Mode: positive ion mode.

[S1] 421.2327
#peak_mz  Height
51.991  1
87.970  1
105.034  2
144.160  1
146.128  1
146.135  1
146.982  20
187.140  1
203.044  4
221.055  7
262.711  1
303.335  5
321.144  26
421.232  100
Likely formula C18H39O7P ([M+Na]+, ion C18H39NaO7P+). It comes off at 12.2 min.

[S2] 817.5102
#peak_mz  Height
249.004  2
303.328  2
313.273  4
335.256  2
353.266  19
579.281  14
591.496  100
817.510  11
Tentatively the lipid SQDG 32:0 (C41H78O12S, [M+Na]+). It comes off at 11.8 min.

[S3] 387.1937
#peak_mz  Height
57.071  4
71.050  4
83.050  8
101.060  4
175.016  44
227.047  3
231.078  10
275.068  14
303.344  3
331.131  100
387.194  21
Best ion formula, uncertain: C21H27N2O5+. It comes off at 11.0 min.
Assigned peaks: 83.050 C5H7O+ | 231.078 C12H11N2O3+ | 275.068 C13H11N2O5+ | 331.131 C17H19N2O5+ (loss of C4H8) | 387.194 C21H27N2O5+ (precursor)

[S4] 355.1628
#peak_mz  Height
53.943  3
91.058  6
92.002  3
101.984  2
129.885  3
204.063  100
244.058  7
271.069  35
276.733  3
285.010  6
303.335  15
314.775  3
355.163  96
[M+Na]+ of C18H24N2O4; probably Isoxaben, CCC(C)(CC)c1cc(NC(=O)c2c(OC)cccc2OC)on1 or a near isomer. This ion alone may not settle the call. It comes off at 11.3 min.
Assigned peaks: 204.063 C9H11NNaO3+ | 244.058 C11H11NNaO4+ | 271.069 C12H12N2NaO4+ (loss of C6H12) | 355.163 C18H24N2NaO4+ (precursor)

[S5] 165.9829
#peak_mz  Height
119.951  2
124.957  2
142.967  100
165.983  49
Reads as inorganic or metal-containing ion. This scan alone may not settle the call. It comes off at 11.4 min.

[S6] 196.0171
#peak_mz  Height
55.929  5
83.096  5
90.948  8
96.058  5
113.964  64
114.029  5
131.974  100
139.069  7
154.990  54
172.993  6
Reads as inorganic or metal-containing ion. It comes off at 11.1 min.

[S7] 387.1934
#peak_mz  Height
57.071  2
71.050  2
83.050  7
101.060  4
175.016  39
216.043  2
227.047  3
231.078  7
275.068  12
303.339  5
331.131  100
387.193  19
Best ion formula, uncertain: C21H27N2O5+. It comes off at 12.3 min.
Assigned peaks: 83.050 C5H7O+ | 101.060 C5H9O2+ | 231.078 C12H11N2O3+ | 275.068 C13H11N2O5+ | 331.131 C17H19N2O5+ (loss of C4H8) | 387.193 C21H27N2O5+ (precursor)

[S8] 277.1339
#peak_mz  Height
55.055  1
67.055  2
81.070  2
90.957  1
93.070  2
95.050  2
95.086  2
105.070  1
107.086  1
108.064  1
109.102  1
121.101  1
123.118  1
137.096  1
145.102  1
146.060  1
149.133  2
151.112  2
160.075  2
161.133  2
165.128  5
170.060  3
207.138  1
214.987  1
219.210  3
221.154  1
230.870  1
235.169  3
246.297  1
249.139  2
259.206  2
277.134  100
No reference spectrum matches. No confident formula. Fragments with one fitting formula: 161.133 C12H17+, 149.133 C11H17+, 145.102 C11H13+, 123.118 C9H15+, 121.101 C9H13+, 109.102 C8H13+, 107.086 C8H11+, 105.070 C8H9+, 95.086 C7H11+, 93.070 C7H9+, 81.070 C6H9+, 67.055 C5H7+, 55.055 C4H7+. It comes off at 11.5 min.

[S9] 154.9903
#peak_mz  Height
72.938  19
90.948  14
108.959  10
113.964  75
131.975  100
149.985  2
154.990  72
Reads as inorganic or metal-containing ion. It comes off at 11.6 min.

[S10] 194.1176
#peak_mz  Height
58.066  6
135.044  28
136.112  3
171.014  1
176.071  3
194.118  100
[M]+ of C11H16NO2; a weak lead is (4-carboxyphenyl)methyl-trimethylazanium, C[N+](C)(C)Cc1ccc(C(=O)O)cc1 or something close to it. It comes off at 12.3 min.
Structure candidates for C11H16NO2 [M]+, most likely first: (4-carboxyphenyl)methyl-trimethylazanium, C[N+](C)(C)Cc1ccc(C(=O)O)cc1, p=0.34 | (3-carboxyphenyl)methyl-trimethylazanium, C[N+](C)(C)Cc1cccc(C(=O)O)c1, p=0.06 | none of these, p=0.60
Assigned peaks: 58.066 C3H8N+ | 135.044 C8H7O2+ (loss of C3H9N) | 136.112 C9H14N+ (loss of C2H2O2) | 194.118 C11H16NO2+ (precursor)

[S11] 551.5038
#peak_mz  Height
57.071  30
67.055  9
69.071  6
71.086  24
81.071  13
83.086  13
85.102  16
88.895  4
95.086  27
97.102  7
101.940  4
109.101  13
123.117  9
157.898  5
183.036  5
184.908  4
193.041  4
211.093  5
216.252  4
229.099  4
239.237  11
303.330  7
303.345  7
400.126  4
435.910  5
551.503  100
Best ion formula, uncertain: C35H67O4+. It comes off at 11.0 min.
Assigned peaks: 57.071 C4H9+ | 67.055 C5H7+ | 69.071 C5H9+ | 71.086 C5H11+ | 81.071 C6H9+ | 83.086 C6H11+ | 85.102 C6H13+ | 95.086 C7H11+ | 97.102 C7H13+ | 109.101 C8H13+ | 123.117 C9H15+ | 239.237 C16H31O+ | 551.503 C35H67O4+ (precursor)

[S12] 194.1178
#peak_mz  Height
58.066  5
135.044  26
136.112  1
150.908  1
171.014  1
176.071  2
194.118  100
[M]+ of C11H16NO2; a weak lead is (4-carboxyphenyl)methyl-trimethylazanium, C[N+](C)(C)Cc1ccc(C(=O)O)cc1 or something close to it. It comes off at 11.7 min.
Structure candidates for C11H16NO2 [M]+, most likely first: (4-carboxyphenyl)methyl-trimethylazanium, C[N+](C)(C)Cc1ccc(C(=O)O)cc1, p=0.34 | (3-carboxyphenyl)methyl-trimethylazanium, C[N+](C)(C)Cc1cccc(C(=O)O)c1, p=0.06 | none of these, p=0.60
Assigned peaks: 58.066 C3H8N+ | 135.044 C8H7O2+ (loss of C3H9N) | 136.112 C9H14N+ (loss of C2H2O2) | 194.118 C11H16NO2+ (precursor)

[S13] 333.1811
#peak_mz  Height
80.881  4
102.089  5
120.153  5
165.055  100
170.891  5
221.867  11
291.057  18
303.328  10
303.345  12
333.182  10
[M+H]+ of C18H24N2O4; best candidate, uncertain: Isoxaben, CCC(C)(CC)c1cc(NC(=O)c2c(OC)cccc2OC)on1. Likely class: Benzene and substituted derivatives. It comes off at 11.7 min.
Structure candidates for C18H24N2O4 [M+H]+, most likely first: Isoxaben, CCC(C)(CC)c1cc(NC(=O)c2c(OC)cccc2OC)on1, p=0.64 | none of these, p=0.36
Assigned peaks: 165.055 C9H9O3+ | 333.182 C18H25N2O4+ (precursor)

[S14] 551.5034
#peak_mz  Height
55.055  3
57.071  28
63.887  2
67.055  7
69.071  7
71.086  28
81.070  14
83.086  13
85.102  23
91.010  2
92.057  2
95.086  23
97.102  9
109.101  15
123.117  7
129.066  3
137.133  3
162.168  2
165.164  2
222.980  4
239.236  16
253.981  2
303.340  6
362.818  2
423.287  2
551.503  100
Best ion formula, uncertain: C35H67O4+. It comes off at 11.5 min.
Assigned peaks: 55.055 C4H7+ | 57.071 C4H9+ | 67.055 C5H7+ | 69.071 C5H9+ | 71.086 C5H11+ | 81.070 C6H9+ | 83.086 C6H11+ | 85.102 C6H13+ | 95.086 C7H11+ | 97.102 C7H13+ | 109.101 C8H13+ | 123.117 C9H15+ | 137.133 C10H17+ | 165.164 C12H21+ | 551.503 C35H67O4+ (precursor)

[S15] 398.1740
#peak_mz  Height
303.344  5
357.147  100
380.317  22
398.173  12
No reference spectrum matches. Formula candidates: C24H25NNaO3+, score 0.31. It comes off at 12.2 min.

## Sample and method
Instrument: Orbitrap QExactive HF
Study design: Interlaboratory comparison of LC-MS/MS analysis of marine dissolved organic matter and algal extracts. Samples include algal extract, a marine DOM mixture, and their mixtures at different ratios, with blanks and QC.
Preparation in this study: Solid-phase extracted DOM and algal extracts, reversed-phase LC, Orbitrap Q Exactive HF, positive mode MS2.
Sample: run type: standard
Dataset: DOM Interlab-LCMS 2021 - lab15
